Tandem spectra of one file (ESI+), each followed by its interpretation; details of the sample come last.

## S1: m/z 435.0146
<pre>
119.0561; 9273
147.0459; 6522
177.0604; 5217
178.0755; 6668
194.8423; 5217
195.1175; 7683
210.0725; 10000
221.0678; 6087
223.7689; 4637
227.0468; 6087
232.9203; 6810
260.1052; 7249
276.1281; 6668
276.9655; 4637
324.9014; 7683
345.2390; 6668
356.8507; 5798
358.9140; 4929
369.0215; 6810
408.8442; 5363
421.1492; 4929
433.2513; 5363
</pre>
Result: Ion formula probably C14H18Cl2N2NaO6S+. Another ion of the same compound would help confirm this. It comes off at 4.2 min.

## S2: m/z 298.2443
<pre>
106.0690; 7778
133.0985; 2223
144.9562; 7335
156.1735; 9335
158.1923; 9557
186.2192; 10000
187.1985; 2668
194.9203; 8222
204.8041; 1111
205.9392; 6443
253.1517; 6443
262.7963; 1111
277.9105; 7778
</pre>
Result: By mass alone: 156.1735 C10H22N+. It comes off at 5.8 min.

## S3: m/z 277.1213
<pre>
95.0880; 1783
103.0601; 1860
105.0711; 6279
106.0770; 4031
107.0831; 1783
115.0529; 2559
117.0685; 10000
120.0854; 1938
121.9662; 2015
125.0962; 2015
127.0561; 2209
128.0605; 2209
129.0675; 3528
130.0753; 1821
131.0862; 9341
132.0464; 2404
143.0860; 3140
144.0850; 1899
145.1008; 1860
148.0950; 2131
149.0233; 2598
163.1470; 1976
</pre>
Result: Ranked ion formulas (unconfirmed): C11H21N2O4S+ (score 0.19, explains 88%). It comes off at 6.7 min.

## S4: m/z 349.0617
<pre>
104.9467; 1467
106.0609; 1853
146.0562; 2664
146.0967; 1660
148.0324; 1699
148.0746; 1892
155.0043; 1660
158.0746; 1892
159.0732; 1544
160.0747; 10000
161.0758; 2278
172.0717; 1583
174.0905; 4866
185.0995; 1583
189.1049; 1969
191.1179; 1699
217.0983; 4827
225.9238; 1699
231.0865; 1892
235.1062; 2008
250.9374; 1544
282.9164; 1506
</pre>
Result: Ranked ion formulas (unconfirmed): C12H18N2O6PS+ (score 0.09, explains 92%). It comes off at 3.2 min.

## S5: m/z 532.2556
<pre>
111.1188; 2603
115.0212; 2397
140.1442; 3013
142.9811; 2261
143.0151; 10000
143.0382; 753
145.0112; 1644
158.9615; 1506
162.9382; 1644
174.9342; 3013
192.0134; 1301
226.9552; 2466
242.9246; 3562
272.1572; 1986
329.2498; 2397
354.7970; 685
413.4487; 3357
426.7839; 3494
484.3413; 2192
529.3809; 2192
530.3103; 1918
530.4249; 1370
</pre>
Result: By mass alone: 140.1442 C9H18N+, 111.1188 C8H15+. It comes off at 9.2 min.

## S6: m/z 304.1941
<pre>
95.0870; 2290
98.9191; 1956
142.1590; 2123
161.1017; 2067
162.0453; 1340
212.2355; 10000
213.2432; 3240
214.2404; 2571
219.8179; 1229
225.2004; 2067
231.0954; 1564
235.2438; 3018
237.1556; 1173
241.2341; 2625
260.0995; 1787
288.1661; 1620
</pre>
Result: By mass alone: 142.1590 C9H20N+, 95.0870 C7H11+. It comes off at 8.4 min.

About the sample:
Mass spectrometer: maXis
Preparation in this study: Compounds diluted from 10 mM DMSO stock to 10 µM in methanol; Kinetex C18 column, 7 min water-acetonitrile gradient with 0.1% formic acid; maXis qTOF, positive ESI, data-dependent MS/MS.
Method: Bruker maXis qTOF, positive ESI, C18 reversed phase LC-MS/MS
Material: natural product library compound MLS000697746
Run type: standard
Project: NIH Natural Products Library
